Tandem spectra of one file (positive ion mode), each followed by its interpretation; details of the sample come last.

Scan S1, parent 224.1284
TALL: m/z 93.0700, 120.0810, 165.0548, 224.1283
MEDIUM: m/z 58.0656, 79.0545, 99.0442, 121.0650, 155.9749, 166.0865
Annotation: Composition C12H18NO3+; not identified further. A better scan would help confirm this. Estimated probability 0.97. RT = 59 s.
Peak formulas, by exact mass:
  58.0656 = C3H8N+
  79.0545 = C6H7+
  93.0700 = C7H9+
  99.0442 = C5H7O2+
  120.0810 = C8H10N+
  121.0650 = C8H9O+
  165.0548 = C9H9O3+
  166.0865 = C9H12NO2+
  224.1283 = C12H18NO3+ precursor

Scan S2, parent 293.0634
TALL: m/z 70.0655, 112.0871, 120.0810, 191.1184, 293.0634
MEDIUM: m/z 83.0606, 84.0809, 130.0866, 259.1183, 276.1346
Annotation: Small ions: 130.0866 C6H12NO2+, 112.0871 C5H10N3+, 84.0809 C5H10N+, 83.0606 C4H7N2+, 70.0655 C4H8N+. RT = 60 s

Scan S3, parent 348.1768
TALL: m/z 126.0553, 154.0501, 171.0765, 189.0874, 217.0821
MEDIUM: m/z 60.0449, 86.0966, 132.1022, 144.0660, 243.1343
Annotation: Tentatively Ser-Glu-Ile, CCC(C)C(NC(=O)C(CCC(=O)O)NC(=O)C(N)CO)C(=O)O or a related isomer (C14H25N3O7, [M+H]+). Class: Carboxylic acids and derivatives. Estimated probability 0.52. RT = 60 s.
Peak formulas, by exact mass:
  60.0449 = C2H6NO+
  86.0966 = C5H12N+
  126.0553 = C6H8NO2+
  132.1022 = C6H14NO2+
  144.0660 = C6H10NO3+
  154.0501 = C7H8NO3+
  171.0765 = C7H11N2O3+
  189.0874 = C7H13N2O4+
  217.0821 = C8H13N2O5+
  243.1343 = C11H19N2O4+
Possible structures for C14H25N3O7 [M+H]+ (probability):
  Ser-Glu-Leu, CC(C)CC(NC(=O)C(CCC(=O)O)NC(=O)C(N)CO)C(=O)O, p=24%
  Ser-Glu-Ile, CCC(C)C(NC(=O)C(CCC(=O)O)NC(=O)C(N)CO)C(=O)O, p=7%
  something else, p=69%

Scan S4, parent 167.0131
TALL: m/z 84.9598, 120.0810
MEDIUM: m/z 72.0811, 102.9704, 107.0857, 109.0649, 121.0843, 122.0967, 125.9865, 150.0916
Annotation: Reads as calcium adduct ion (CaC5H7N2O2+). A better scan would help confirm this. Estimated probability 0.84. RT = 60 s

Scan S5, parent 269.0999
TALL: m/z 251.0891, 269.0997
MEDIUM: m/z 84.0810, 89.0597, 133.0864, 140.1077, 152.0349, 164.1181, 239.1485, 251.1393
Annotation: Losses from the precursor: H2O to 251.0891. Small ions: 133.0864 C6H13O3+, 89.0597 C4H9O2+, 84.0810 C5H10N+. RT = 61 s

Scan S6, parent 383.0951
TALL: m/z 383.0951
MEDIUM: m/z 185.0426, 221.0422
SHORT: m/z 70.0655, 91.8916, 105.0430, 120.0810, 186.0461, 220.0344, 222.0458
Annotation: Ion C15H20NaO10+, likely [M+Na]+ of C15H20O10; structure open. A better scan would help confirm this. Estimated probability 0.92. RT = 62 s.
Peak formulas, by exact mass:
  185.0426 = C6H10NaO5+
  221.0422 = C9H10NaO5+
  383.0951 = C15H20NaO10+ precursor
Possible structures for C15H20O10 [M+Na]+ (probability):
  Benzoic acid + 1O, 2MeO, O-Hex, COc1cc(C(=O)OC2OC(CO)C(O)C(O)C2O)cc(OC)c1O, p=8%
  COc1cc(C(=O)OC2OC(CO)C(O)C(O)C2O)cc(O)c1OC, p=5%
  Glucosyringic acid, COc1cc(C(=O)O)cc(OC)c1OC1OC(CO)C(O)C(O)C1O, p=4%
  something else, p=83%

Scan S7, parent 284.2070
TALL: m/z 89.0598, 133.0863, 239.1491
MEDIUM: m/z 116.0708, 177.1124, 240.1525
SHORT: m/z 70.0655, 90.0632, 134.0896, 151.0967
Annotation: [M+NH4]+ of C12H26O6; best candidate, uncertain: 3,6,9,12,15-Pentaoxaheptadecan-1-ol, CCOCCOCCOCCOCCOCCO. Class: Organooxygen compounds. Estimated probability 0.54. RT = 63 s.
Peak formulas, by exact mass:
  89.0598 = C4H9O2+
  133.0863 = C6H13O3+
  151.0967 = C6H15O4+
  239.1491 = C10H23O6+
Possible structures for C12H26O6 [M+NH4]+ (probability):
  3,6,9,12,15-Pentaoxaheptadecan-1-ol, CCOCCOCCOCCOCCOCCO, p=54%
  something else, p=46%

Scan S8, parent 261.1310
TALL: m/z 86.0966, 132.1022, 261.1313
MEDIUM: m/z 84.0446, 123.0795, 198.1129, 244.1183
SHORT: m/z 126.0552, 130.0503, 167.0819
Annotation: Small ions: 167.0819 C8H11N2O2+, 132.1022 C6H14NO2+, 126.0552 C6H8NO2+, 86.0966 C5H12N+, 84.0446 C4H6NO+. Tentative formulas, best first: C8H17N6O4+ 0.21. RT = 63 s

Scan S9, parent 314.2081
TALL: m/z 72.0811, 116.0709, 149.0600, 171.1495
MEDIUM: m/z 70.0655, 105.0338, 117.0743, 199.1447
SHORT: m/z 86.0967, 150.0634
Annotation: Tentatively Val-Val-Pro, CC(C)C(N)C(=O)NC(C(=O)N1CCCC1C(=O)O)C(C)C or a related isomer (C15H27N3O4, [M+H]+). Estimated probability 0.59. RT = 63 s.
Peak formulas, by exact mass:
  70.0655 = C4H8N+
  72.0811 = C4H10N+
  105.0338 = C7H5O+
  116.0709 = C5H10NO2+
  149.0600 = C9H9O2+
  171.1495 = C9H19N2O+
  199.1447 = C10H19N2O2+
Possible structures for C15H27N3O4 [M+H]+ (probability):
  Val-Val-Pro, CC(C)C(N)C(=O)NC(C(=O)N1CCCC1C(=O)O)C(C)C, p=59%
  something else, p=41%

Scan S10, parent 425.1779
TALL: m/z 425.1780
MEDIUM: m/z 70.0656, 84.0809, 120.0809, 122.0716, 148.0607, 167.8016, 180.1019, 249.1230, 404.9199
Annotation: Small ions: 148.0607 C5H10NO4+, 122.0716 C6H8N3+, 120.0809 C8H10N+, 84.0809 C5H10N+, 70.0656 C4H8N+. RT = 64 s

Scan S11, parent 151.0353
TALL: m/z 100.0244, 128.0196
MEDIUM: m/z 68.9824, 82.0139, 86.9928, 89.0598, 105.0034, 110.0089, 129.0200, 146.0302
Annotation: Reads as magnesium adduct ion (MgC5H7N2O2+). Estimated probability 0.79. RT = 64 s

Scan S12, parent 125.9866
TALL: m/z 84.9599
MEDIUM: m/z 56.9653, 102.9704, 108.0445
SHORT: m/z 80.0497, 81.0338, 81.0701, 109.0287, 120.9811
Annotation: Reads as calcium adduct ion (CaC3H4NO2+). Estimated probability 0.65. RT = 65 s

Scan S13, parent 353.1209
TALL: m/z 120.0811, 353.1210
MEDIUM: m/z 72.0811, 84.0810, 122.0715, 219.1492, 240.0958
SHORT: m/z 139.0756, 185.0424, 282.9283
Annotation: Small ions: 139.0756 C8H11O2+, 122.0715 C6H8N3+, 120.0811 C8H10N+, 84.0810 C5H10N+, 72.0811 C4H10N+. Tentative formulas, best first: C13H17N6O6+ 0.10. RT = 67 s

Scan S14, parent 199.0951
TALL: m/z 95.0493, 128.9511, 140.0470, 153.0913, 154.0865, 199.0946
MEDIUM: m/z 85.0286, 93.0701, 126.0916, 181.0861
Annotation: Small ions: 154.0865 C8H12NO2+, 153.0913 C9H13O2+, 126.0916 C7H12NO+, 95.0493 C6H7O+, 93.0701 C7H9+, 85.0286 C4H5O2+. RT = 67 s

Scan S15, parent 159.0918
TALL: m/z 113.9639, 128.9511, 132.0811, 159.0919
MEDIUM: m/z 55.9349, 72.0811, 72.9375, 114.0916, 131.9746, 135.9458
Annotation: Ion formula probably C10H11N2+. Some main peaks are unassigned, so the spectrum may be mixed. RT = 68 s

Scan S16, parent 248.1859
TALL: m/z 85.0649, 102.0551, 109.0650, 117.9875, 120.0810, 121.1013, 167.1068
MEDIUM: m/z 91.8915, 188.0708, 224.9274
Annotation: Ion formula probably C12H26NO4+. Estimated probability 0.84. RT = 68 s.
Peak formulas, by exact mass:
  85.0649 = C5H9O+
  102.0551 = C4H8NO2+
  109.0650 = C7H9O+
  120.0810 = C8H10N+
  121.1013 = C9H13+
  167.1068 = C10H15O2+
Possible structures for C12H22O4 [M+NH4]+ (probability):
  10-ethoxy-10-oxodecanoic acid, CCOC(=O)CCCCCCCCC(=O)O, p=9%
  ethyl nonactate, CCOC(=O)C(C)C1CCC(CC(C)O)O1, p=4%
  ethyl 2-(3,4-dihydroxybutan-2-yl)hex-5-enoate, C=CCCC(C(=O)OCC)C(C)C(O)CO, p=3%
  something else, p=84%

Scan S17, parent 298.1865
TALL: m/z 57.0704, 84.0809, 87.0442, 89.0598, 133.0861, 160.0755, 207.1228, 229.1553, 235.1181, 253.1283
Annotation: Ion formula probably C12H28NO7+. Estimated probability 0.59. RT = 69 s.
Peak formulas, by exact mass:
  57.0704 = C4H9+
  84.0809 = C5H10N+
  87.0442 = C4H7O2+
  89.0598 = C4H9O2+
  133.0861 = C6H13O3+
  160.0755 = C10H10NO+
  207.1228 = C9H19O5+
  235.1181 = C10H19O6+
  253.1283 = C10H21O7+

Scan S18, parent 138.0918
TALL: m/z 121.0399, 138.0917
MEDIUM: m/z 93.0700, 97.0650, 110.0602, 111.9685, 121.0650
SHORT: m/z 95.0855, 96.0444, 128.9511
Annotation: Ion formula probably C8H12NO+. Estimated probability 0.78. RT = 69 s.
Peak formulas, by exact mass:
  93.0700 = C7H9+
  95.0855 = C7H11+
  96.0444 = C5H6NO+
  97.0650 = C6H9O+
  110.0602 = C6H8NO+
  121.0650 = C8H9O+
  138.0917 = C8H12NO+ precursor

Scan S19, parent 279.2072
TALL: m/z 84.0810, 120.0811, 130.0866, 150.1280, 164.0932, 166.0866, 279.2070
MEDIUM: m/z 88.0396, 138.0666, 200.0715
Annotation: Composition C16H27N2O2+; not identified further. Class: Carboxylic acids and derivatives. A better scan would help confirm this. Estimated probability 0.97. RT = 70 s.
Peak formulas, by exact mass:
  84.0810 = C5H10N+
  88.0396 = C3H6NO2+
  120.0811 = C8H10N+
  130.0866 = C6H12NO2+
  150.1280 = C10H16N+
  166.0866 = C9H12NO2+
  279.2070 = C16H27N2O2+ precursor

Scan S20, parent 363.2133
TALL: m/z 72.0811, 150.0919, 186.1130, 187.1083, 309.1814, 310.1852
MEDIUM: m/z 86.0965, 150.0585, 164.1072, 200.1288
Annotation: Ion C16H31N2O7+, likely [M+H]+ of C16H30N2O7; structure open. Estimated probability 0.74. RT = 71 s.
Peak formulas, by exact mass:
  72.0811 = C4H10N+
  86.0965 = C5H12N+
  150.0919 = C9H12NO+
  164.1072 = C10H14NO+
  186.1130 = C9H16NO3+
  187.1083 = C8H15N2O3+
  200.1288 = C10H18NO3+
  309.1814 = C16H25N2O4+

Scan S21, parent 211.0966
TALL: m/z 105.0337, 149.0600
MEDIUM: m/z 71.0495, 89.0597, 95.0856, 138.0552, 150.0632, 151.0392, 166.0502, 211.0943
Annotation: [M+H]+ of C11H14O4; best candidate, uncertain: 2-(2-Hydroxyethoxy)ethyl benzoate, O=C(OCCOCCO)c1ccccc1. Estimated probability 0.65. RT = 71 s.
Peak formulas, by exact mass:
  71.0495 = C4H7O+
  89.0597 = C4H9O2+
  95.0856 = C7H11+
  105.0337 = C7H5O+
  149.0600 = C9H9O2+
  151.0392 = C8H7O3+
Possible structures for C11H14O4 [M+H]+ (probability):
  2-(2-Hydroxyethoxy)ethyl benzoate, O=C(OCCOCCO)c1ccccc1, p=65%
  something else, p=35%

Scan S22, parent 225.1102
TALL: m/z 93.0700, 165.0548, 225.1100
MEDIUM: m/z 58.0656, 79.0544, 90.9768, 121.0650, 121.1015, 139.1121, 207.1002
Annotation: Ion C10H18NaO4+, likely [M+Na]+ of C10H18O4; structure open. Estimated probability 0.78. RT = 71 s.
Peak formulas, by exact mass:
  79.0544 = C6H7+
  93.0700 = C7H9+
  121.0650 = C8H9O+
  121.1015 = C9H13+
  139.1121 = C9H15O+
  207.1002 = C10H16NaO3+
  225.1100 = C10H18NaO4+ precursor

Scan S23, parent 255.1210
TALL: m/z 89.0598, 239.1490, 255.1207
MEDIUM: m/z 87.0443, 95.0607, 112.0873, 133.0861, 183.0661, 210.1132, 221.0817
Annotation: Small ions: 133.0861 C6H13O3+, 112.0873 C5H10N3+, 95.0607 C5H7N2+, 89.0598 C4H9O2+, 87.0443 C4H7O2+. RT = 72 s

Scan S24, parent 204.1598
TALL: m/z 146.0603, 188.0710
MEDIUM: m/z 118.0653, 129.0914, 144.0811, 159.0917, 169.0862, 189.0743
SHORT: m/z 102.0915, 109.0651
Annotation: Ion formula probably C10H22NO3+. The call may need more than this one scan. Some main peaks are unassigned, so the spectrum may be mixed. RT = 73 s

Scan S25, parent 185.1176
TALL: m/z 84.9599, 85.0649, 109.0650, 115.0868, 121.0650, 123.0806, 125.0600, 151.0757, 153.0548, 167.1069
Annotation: Losses from the precursor: H2O to 167.1069. Small ions: 125.0600 C7H9O2+, 123.0806 C8H11O+, 115.0868 C5H11N2O+, 109.0650 C7H9O+, 85.0649 C5H9O+. RT = 75 s

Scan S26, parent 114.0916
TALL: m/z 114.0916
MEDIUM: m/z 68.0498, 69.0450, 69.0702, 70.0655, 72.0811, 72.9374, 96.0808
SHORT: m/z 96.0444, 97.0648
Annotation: Ion C6H12NO+, likely [M+H]+ of C6H11NO; structure open. Estimated probability 0.79. RT = 76 s.
Peak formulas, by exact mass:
  68.0498 = C4H6N+
  69.0702 = C5H9+
  70.0655 = C4H8N+
  72.0811 = C4H10N+
  96.0808 = C6H10N+
  97.0648 = C6H9O+
  114.0916 = C6H12NO+ precursor
Possible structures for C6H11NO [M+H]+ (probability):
  Caprolactam, OC1=NCCCCC1, p=26%
  3-iminohexan-2-one, CCCC(=N)C(C)=O, p=5%
  something else, p=69%

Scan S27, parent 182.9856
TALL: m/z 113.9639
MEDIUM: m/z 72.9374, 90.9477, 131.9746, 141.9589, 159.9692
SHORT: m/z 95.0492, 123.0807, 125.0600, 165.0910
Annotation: Likely inorganic or metal-containing ion. Estimated probability 0.80. RT = 77 s

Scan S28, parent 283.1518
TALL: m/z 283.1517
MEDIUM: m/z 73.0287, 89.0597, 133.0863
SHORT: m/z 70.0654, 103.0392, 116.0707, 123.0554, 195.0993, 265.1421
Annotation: Losses from the precursor: H2O to 265.1421. Small ions: 133.0863 C6H13O3+, 123.0554 C6H7N2O+, 116.0707 C5H10NO2+, 103.0392 C4H7O3+, 89.0597 C4H9O2+, 73.0287 C3H5O2+, 70.0654 C4H8N+. Tentative formulas, best first: C11H19N6O3+ 0.47. RT = 79 s

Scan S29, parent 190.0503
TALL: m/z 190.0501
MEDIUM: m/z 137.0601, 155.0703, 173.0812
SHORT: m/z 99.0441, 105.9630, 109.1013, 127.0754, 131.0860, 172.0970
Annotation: Ion formula probably C10H8NO3+. This ion alone may not settle the call. RT = 81 s

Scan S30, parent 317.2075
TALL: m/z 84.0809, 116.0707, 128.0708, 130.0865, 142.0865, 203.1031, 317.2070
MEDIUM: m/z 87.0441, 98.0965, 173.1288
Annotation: Ion C15H29N2O5+, likely [M+H]+ of C15H28N2O5; structure open. Estimated probability 0.87. RT = 81 s.
Peak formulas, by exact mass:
  84.0809 = C5H10N+
  87.0441 = C4H7O2+
  98.0965 = C6H12N+
  116.0707 = C5H10NO2+
  128.0708 = C6H10NO2+
  130.0865 = C6H12NO2+
  142.0865 = C7H12NO2+
  173.1288 = C8H17N2O2+
  203.1031 = C8H15N2O4+
  317.2070 = C15H29N2O5+ precursor

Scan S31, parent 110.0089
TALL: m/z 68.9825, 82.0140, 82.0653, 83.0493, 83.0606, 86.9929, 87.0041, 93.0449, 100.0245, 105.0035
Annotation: Reads as magnesium adduct ion (MgC3H4NO2+). Estimated probability 0.79. RT = 82 s

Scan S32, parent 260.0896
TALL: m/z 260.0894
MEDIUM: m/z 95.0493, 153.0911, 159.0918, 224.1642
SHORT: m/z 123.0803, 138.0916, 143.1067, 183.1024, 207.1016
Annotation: [M+Na]+ of C12H15NO4; best candidate, uncertain: Ethopabate, CCOc1cc(NC(C)=O)ccc1C(=O)OC. Class: Benzene and substituted derivatives. Estimated probability 0.58. RT = 82 s.
Peak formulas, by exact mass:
  95.0493 = C6H7O+
  123.0803 = C8H11O+
  138.0916 = C8H12NO+
  153.0911 = C9H13O2+
  183.1024 = C10H15O3+
  207.1016 = C12H15O3+
  260.0894 = C12H15NNaO4+ precursor
Possible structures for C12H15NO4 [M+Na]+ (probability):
  Ethopabate, CCOc1cc(NC(C)=O)ccc1C(=O)OC, p=58%
  something else, p=42%

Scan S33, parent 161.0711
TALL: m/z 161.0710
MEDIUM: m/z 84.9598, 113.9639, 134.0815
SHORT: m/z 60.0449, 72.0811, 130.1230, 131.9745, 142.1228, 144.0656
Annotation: No confident match or formula. RT = 83 s

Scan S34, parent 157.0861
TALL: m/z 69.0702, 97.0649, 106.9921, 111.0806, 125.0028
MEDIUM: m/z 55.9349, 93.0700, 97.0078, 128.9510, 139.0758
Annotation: Ion C8H13O3+, likely [M+H]+ of C8H12O3; structure open. Estimated probability 0.75. RT = 83 s.
Peak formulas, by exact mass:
  69.0702 = C5H9+
  93.0700 = C7H9+
  97.0649 = C6H9O+
  111.0806 = C7H11O+
  139.0758 = C8H11O2+

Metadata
Organism: Homo sapiens
Instrument: Q Exactive
Study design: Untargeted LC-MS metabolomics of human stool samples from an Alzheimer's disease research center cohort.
Sample metadata: material: stool
Data set: U19 Stanford ADRC Samples
